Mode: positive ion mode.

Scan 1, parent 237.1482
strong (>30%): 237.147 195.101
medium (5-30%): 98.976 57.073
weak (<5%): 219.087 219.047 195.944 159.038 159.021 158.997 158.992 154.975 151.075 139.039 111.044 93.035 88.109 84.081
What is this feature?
Tentative formulas, best first: C14H21O3+ 0.10. Mass differences fit C3H6 to 195.101. Retention 255 s.

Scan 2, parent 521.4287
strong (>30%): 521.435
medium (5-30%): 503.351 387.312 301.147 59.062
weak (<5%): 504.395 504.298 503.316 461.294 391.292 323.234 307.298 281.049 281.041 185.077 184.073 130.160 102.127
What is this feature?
Small ions: 130.160 C8H20N+, 102.127 C6H16N+. Retention 271 s.

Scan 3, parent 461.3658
strong (>30%): 461.363 [precursor] 443.354 [C29H47O3+ loss of H2O] 419.351 [C27H47O3+ loss of C2H2O]
medium (5-30%): 425.340 [C29H45O2+ loss of 2 H2O] 179.068 177.052 149.059 [C9H9O2+] 71.061
weak (<5%): 415.354 360.322 233.120 219.103 217.128 191.109 177.090 165.089 71.088 59.062
Identity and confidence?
Likely formula C29H48O4 ([M+H]+, ion C29H49O4+). Retention 270 s.
Structure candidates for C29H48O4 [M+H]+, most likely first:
- Cc1c(O)c(C)c(C(=O)O)c2c1CCC(C)(CCCC(C)CCCC(C)CCCC(C)C)O2: 0.06
- Cc1c(C)c2c(c(C(=O)O)c1O)CCC(C)(CCCC(C)CCCC(C)CCCC(C)C)O2: 0.05
- other: 0.89

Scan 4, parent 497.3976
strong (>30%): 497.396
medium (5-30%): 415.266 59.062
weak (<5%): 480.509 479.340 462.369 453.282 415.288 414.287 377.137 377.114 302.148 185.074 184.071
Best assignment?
The ion is C28H53N2O5+. Another ion of the same compound would help confirm this. Retention 243 s.

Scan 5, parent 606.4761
strong (>30%): 606.472 [precursor]
medium (5-30%): 588.466 [C33H66NO5S+ loss of H2O] 570.453 [C33H64NO4S+ loss of 2 H2O] 352.252 [C17H38NO4S+] 334.242 [C17H36NO3S+]
weak (<5%): 604.553 589.461 409.387 [C27H53S+ loss of C6H15NO6] 366.263 348.260 338.247 252.273 184.072 124.007
Annotation?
Ion formula probably C33H68NO6S+. Retention 271 s.

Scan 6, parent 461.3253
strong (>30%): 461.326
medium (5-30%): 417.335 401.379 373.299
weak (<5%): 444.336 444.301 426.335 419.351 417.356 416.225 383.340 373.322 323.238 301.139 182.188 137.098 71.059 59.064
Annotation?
Ion formula probably C26H46NaO5+. Another ion of the same compound would help confirm this. Retention 245 s.

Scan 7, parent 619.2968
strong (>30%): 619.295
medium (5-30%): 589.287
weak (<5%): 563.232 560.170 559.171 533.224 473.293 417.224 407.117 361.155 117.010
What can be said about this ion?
Mass differences fit CH2O to 589.287, C4H8 to 563.232. Retention 262 s.

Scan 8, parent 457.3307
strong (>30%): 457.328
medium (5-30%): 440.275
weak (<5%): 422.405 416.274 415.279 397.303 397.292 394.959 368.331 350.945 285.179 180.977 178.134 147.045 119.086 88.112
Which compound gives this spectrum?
Ion formula probably C27H46NaO4+. Another ion of the same compound would help confirm this. Retention 276 s.

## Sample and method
Sample origin: Mus musculus
Study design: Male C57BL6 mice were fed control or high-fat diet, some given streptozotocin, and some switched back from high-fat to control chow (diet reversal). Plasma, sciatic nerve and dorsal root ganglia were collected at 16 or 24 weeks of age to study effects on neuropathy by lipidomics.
This injection: time: 24 weeks of age; treatment: high-fat diet plus streptozotocin, diet reversed to control; material: plasma; strain: C57BL/6
Title: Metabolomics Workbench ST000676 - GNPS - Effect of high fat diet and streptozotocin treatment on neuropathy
